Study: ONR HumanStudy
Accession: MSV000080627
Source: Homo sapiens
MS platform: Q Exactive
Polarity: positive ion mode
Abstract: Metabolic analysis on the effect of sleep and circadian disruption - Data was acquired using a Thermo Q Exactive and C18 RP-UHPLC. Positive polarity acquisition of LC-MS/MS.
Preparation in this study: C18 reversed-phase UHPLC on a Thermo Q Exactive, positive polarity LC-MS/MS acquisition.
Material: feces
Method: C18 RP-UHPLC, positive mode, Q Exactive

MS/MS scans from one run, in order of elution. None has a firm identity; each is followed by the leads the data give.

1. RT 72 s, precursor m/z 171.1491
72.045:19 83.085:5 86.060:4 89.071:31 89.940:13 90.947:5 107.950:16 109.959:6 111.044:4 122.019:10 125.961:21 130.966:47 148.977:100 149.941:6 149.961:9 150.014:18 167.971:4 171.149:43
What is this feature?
Ion formula probably C9H19N2O+. A better scan would help confirm this. Some main peaks are unassigned, so the spectrum may be mixed.

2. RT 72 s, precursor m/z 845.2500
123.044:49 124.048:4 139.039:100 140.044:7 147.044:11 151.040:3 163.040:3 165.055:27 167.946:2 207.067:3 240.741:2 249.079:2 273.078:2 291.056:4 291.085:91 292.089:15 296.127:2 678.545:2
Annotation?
Ion formula probably C40H45O20+. This ion alone may not settle the call.
Peak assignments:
- 291.085 = C15H15O6+
- 165.055 = C9H9O3+
- 147.044 = C9H7O2+
- 139.039 = C7H7O3+
- 123.044 = C7H7O2+

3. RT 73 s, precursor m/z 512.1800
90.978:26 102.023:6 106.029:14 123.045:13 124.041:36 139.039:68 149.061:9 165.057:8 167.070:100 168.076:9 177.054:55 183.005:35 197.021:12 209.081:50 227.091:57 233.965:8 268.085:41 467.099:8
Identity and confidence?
Ion C23H30NO12+, likely [M+H]+ of C23H29NO12; structure open. A better scan would help confirm this.
Peak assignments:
- 227.091 = C11H15O5+
- 209.081 = C11H13O4+
- 177.054 = C10H9O3+
- 167.070 = C9H11O3+
- 149.061 = C9H9O2+
- 139.039 = C7H7O3+
- 124.041 = C6H6NO2+
- 123.045 = C7H7O2+
- 106.029 = C6H4NO+

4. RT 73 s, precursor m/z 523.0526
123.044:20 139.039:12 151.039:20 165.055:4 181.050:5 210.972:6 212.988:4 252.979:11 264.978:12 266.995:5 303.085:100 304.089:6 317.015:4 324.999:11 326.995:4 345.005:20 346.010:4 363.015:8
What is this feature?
Formula candidates: C22H19O13S+, score 0.16. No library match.

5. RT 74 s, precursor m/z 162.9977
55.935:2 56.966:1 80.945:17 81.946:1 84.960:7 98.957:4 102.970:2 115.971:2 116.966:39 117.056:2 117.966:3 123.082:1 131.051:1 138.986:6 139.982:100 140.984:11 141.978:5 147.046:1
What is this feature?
Reads as inorganic or metal-containing ion.

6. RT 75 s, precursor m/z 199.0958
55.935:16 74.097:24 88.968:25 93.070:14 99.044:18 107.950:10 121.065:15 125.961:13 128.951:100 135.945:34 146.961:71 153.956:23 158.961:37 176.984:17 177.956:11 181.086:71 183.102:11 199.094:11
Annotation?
Composition C10H15O4+; not identified further. A better scan would help confirm this. Some main peaks are unassigned, so the spectrum may be mixed.

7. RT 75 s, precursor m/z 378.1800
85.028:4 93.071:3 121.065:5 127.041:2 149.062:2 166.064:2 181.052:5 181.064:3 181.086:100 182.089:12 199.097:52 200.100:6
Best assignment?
No confident formula. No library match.

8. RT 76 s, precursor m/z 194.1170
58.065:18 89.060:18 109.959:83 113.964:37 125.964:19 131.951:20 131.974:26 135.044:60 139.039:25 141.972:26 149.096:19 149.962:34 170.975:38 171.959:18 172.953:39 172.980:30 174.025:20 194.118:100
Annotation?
Ion formula probably C11H16NO2+. Some main peaks are unassigned, so the spectrum may be mixed.

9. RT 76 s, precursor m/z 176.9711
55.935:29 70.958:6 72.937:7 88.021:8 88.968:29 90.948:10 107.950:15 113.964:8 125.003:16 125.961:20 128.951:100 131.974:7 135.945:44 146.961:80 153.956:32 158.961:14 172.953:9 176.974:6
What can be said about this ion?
Reads as inorganic or metal-containing ion.

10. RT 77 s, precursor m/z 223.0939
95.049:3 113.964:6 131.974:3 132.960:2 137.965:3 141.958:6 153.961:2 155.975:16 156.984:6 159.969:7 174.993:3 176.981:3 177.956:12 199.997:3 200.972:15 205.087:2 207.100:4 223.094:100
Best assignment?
Ion formula probably C10H16NaO4+. A better scan would help confirm this.

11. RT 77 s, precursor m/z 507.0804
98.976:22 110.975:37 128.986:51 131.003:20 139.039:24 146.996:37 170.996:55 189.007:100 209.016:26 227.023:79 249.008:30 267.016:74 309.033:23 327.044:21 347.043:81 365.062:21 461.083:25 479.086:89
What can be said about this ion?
Reads as metal adduct ion.

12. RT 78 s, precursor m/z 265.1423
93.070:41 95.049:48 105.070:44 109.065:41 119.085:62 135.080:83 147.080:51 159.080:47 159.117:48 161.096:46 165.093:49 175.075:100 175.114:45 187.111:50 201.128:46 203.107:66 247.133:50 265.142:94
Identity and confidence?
Composition C15H21O4+; not identified further. A better scan would help confirm this.
Peak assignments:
- 265.142 = C15H21O4+ (precursor)
- 247.133 = C15H19O3+ (loss of H2O)
- 203.107 = C13H15O2+ (loss of C2H6O2)
- 201.128 = C14H17O+ (loss of CH2O2 + H2O)
- 187.111 = C13H15O+ (loss of C2H6O3)
- 175.075 = C11H11O2+ (loss of C4H10O2)
- 161.096 = C11H13O+
- 159.117 = C12H15+
- 159.080 = C11H11O+
- 147.080 = C10H11O+
- 135.080 = C9H11O+
- 119.085 = C9H11+
- 109.065 = C7H9O+
- 105.070 = C8H9+
- 95.049 = C6H7O+
- 93.070 = C7H9+

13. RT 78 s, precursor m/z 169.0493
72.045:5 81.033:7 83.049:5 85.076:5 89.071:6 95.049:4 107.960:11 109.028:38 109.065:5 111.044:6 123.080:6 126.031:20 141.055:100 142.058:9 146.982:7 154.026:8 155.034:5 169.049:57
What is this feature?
Ion C8H9O4+, likely [M+H]+ of C8H8O4; structure open.
Peak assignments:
- 169.049 = C8H9O4+ (precursor)
- 155.034 = C7H7O4+ (loss of CH2)
- 141.055 = C7H9O3+ (loss of CO)
- 111.044 = C6H7O2+ (loss of C2H2O2)
- 109.028 = C6H5O2+ (loss of C2H4O2)
- 95.049 = C6H7O+ (loss of C2H2O3)
- 83.049 = C5H7O+ (loss of C3H2O3)
- 81.033 = C5H5O+ (loss of C3H4O3)
Chance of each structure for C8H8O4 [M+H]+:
- 2,6-Dimethoxyquinone, COC1=CC(=O)C=C(OC)C1=O: 0.30
- 2,5-Dimethoxy-1,4-benzoquinone, COC1=CC(=O)C(OC)=CC1=O: 0.17
- 4,5-dimethoxycyclohexa-3,5-diene-1,2-dione, COC1=CC(=O)C(=O)C=C1OC: 0.09
- 3,5-dimethoxycyclohexa-3,5-diene-1,2-dione, COC1=CC(=O)C(=O)C(OC)=C1: 0.05
- not listed: 0.39

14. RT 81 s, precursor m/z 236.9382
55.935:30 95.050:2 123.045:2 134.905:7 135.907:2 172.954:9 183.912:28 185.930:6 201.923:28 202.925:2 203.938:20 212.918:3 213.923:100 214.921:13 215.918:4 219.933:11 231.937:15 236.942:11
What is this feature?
Reads as inorganic or metal-containing ion.

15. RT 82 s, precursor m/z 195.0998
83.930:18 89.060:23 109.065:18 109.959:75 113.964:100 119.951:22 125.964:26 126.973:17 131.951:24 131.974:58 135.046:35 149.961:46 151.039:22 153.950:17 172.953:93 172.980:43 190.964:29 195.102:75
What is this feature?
Composition C11H15O3+; not identified further. A better scan would help confirm this. Some main peaks are unassigned, so the spectrum may be mixed.

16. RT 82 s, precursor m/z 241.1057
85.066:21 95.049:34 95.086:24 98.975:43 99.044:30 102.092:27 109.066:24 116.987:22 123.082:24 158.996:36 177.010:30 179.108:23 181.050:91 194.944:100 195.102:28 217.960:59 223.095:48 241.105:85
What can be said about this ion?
Ion formula probably C12H17O5+. A better scan would help confirm this.
Peak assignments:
- 241.105 = C12H17O5+ (precursor)
- 223.095 = C12H15O4+ (loss of H2O)
- 195.102 = C11H15O3+ (loss of CH2O2)
- 181.050 = C9H9O4+ (loss of C3H8O)
- 179.108 = C11H15O2+ (loss of CH2O3)
- 109.066 = C7H9O+
- 99.044 = C5H7O2+
- 95.086 = C7H11+
- 95.049 = C6H7O+
- 85.066 = C5H9O+

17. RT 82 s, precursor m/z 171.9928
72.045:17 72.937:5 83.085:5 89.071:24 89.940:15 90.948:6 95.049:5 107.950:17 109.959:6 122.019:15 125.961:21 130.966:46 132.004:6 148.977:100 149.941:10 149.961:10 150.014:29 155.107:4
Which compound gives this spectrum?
Reads as inorganic or metal-containing ion. A better scan would help confirm this.

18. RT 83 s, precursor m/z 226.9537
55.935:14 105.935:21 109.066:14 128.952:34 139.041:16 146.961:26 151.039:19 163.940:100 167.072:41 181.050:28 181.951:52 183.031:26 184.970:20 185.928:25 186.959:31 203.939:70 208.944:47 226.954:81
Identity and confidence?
Reads as inorganic or metal-containing ion.

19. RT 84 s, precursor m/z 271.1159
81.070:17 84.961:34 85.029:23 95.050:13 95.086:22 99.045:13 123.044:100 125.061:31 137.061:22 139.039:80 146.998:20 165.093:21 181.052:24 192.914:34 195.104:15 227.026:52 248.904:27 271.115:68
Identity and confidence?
Ion formula probably C13H19O6+. This spectrum alone may not be enough to confirm it.
Peak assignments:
- 271.115 = C13H19O6+ (precursor)
- 165.093 = C10H13O2+
- 139.039 = C7H7O3+
- 137.061 = C8H9O2+
- 125.061 = C7H9O2+
- 123.044 = C7H7O2+
- 99.045 = C5H7O2+
- 95.086 = C7H11+
- 95.050 = C6H7O+
- 85.029 = C4H5O2+
- 81.070 = C6H9+

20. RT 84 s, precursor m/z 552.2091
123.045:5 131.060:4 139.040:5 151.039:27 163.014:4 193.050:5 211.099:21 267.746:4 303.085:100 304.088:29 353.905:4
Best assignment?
Ion formula probably C26H34NO12+.
Peak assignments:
- 303.085 = C16H15O6+
- 193.050 = C10H9O4+
- 151.039 = C8H7O3+
- 139.040 = C7H7O3+
- 123.045 = C7H7O2+

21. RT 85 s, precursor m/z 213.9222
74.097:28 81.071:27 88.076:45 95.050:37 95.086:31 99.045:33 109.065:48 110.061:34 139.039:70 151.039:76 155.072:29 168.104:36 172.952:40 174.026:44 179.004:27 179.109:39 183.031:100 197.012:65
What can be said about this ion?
Reads as inorganic or metal-containing ion. A better scan would help confirm this.

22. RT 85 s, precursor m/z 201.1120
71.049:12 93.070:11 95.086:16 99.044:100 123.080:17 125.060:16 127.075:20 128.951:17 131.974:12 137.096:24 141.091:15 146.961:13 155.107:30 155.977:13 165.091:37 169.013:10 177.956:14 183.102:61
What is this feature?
Ion C10H17O4+, likely [M+H]+ of C10H16O4; structure open.
Peak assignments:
- 183.102 = C10H15O3+ (loss of H2O)
- 165.091 = C10H13O2+ (loss of 2 H2O)
- 155.107 = C9H15O2+ (loss of CH2O2)
- 141.091 = C8H13O2+ (loss of C2H4O2)
- 137.096 = C9H13O+ (loss of CH2O2 + H2O)
- 127.075 = C7H11O2+ (loss of C3H6O2)
- 125.060 = C7H9O2+ (loss of C3H8O2)
- 99.044 = C5H7O2+
- 95.086 = C7H11+
- 93.070 = C7H9+
- 71.049 = C4H7O+
Chance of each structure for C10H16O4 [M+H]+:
- 6,9-dioxo-decanoic acid, CC(=O)CCC(=O)CCCCC(=O)O: 0.31
- not listed: 0.69

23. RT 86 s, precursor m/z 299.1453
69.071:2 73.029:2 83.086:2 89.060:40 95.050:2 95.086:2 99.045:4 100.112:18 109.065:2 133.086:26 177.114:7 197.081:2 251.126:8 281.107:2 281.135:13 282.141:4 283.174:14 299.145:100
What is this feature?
Ion C13H24NaO6+, likely [M+Na]+ of C13H24O6; structure open.
Peak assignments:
- 299.145 = C13H24NaO6+ (precursor)
- 281.135 = C13H22NaO5+ (loss of H2O)
- 251.126 = C12H20NaO4+ (loss of CH4O2)
- 197.081 = C10H13O4+
- 133.086 = C6H13O3+
- 109.065 = C7H9O+
- 99.045 = C5H7O2+
- 95.086 = C7H11+
- 95.050 = C6H7O+
- 89.060 = C4H9O2+
- 83.086 = C6H11+
- 73.029 = C3H5O2+
- 69.071 = C5H9+

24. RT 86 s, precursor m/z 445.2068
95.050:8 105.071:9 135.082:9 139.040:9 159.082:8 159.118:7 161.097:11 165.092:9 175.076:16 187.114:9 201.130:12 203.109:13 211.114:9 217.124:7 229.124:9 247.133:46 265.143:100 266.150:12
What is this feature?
[M+H]+ of C21H32O10; probably dihydrophaseic acid 4-O-glucoside, CC(C=CC1(O)C2(C)COC1(C)CC(OC1OC(CO)C(O)C(O)C1O)C2)=CC(=O)O or a near isomer. Likely class: Prenol lipids.
Peak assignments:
- 265.143 = C15H21O4+
- 247.133 = C15H19O3+
- 229.124 = C15H17O2+
- 217.124 = C14H17O2+
- 203.109 = C13H15O2+
- 175.076 = C11H11O2+
- 165.092 = C10H13O2+
- 161.097 = C11H13O+
- 159.118 = C12H15+
- 159.082 = C11H11O+
- 139.040 = C7H7O3+
- 135.082 = C9H11O+
- 105.071 = C8H9+
- 95.050 = C6H7O+
Chance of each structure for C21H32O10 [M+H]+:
- dihydrophaseic acid 4-O-glucoside, CC(C=CC1(O)C2(C)COC1(C)CC(OC1OC(CO)C(O)C(O)C1O)C2)=CC(=O)O: 0.80
- not listed: 0.20

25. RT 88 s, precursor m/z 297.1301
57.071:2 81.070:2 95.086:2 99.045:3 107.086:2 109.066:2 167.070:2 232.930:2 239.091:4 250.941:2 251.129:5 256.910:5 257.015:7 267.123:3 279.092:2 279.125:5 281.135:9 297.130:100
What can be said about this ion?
Fragments with one fitting formula: 107.086 C8H11+, 95.086 C7H11+, 81.070 C6H9+, 57.071 C4H9+. No confident formula. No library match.
